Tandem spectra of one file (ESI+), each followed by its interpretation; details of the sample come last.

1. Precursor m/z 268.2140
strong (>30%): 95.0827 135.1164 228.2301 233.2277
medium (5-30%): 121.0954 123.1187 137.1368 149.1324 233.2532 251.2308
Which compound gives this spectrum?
Not annotated. Elutes at 6.8 min.

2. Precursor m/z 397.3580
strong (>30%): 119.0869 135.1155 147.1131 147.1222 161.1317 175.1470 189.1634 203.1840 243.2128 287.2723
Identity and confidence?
By mass alone: 147.1131 C6H15N2O2+. Elutes at 6.8 min.

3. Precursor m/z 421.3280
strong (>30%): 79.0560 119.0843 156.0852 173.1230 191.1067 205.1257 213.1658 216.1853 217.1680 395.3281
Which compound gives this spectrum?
Unassigned. Elutes at 6.8 min.

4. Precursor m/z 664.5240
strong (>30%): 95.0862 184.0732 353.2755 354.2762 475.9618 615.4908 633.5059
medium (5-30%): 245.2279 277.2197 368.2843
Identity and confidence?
By mass alone: 95.0862 C7H11+. Elutes at 6.8 min.

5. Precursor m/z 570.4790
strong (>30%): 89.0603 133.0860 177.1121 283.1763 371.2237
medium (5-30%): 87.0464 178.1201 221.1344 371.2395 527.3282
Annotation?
By mass alone: 89.0603 C4H9O2+. Commonly read as 89.0603 (polyethylene glycol unit), though other structures fit. Elutes at 6.8 min.

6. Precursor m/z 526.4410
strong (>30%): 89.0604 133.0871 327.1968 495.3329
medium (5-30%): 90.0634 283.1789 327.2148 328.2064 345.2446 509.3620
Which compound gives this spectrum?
By mass alone: 89.0604 C4H9O2+. Commonly read as 89.0604 (polyethylene glycol unit), though other structures fit. Elutes at 6.8 min.

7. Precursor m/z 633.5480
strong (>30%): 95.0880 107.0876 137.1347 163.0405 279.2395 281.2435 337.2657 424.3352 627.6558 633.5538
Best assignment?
Unknown. Elutes at 6.8 min.

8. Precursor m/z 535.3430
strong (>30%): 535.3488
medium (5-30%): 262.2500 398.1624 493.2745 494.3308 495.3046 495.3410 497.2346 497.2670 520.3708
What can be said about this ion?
No annotation. Elutes at 6.9 min.

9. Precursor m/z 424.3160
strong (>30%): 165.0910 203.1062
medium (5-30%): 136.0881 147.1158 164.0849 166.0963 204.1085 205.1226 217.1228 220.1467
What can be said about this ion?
Not annotated. Elutes at 6.9 min.

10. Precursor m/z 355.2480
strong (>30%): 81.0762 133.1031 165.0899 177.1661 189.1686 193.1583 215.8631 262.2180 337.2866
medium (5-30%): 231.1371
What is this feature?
Best ion formula, uncertain: C20H35O5+. This scan alone may not settle the call. Elutes at 6.9 min.

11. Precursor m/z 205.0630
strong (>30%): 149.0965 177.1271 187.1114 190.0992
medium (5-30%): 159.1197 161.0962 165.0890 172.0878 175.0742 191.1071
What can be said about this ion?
No annotation. Elutes at 6.9 min.

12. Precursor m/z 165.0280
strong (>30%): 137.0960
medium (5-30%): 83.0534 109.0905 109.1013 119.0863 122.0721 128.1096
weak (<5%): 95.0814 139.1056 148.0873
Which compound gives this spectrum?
Not annotated. Elutes at 6.9 min.

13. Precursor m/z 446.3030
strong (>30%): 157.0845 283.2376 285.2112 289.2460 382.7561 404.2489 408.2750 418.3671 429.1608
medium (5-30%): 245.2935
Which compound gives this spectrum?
Unknown. Elutes at 6.9 min.

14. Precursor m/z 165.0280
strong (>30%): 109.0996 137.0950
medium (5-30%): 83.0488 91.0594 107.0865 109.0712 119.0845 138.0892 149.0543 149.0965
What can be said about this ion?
Not annotated. Elutes at 6.9 min.

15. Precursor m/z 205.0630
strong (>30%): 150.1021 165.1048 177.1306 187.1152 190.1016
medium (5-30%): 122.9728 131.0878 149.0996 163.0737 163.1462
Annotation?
No annotation. Elutes at 6.9 min.

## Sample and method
Organism: Lecanicillium psalliotae
MS platform: Xevo TQ MS
Study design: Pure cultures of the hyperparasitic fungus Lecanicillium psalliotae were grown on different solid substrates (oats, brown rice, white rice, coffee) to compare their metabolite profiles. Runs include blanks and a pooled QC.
Strain: H35
Medium: brown rice
Data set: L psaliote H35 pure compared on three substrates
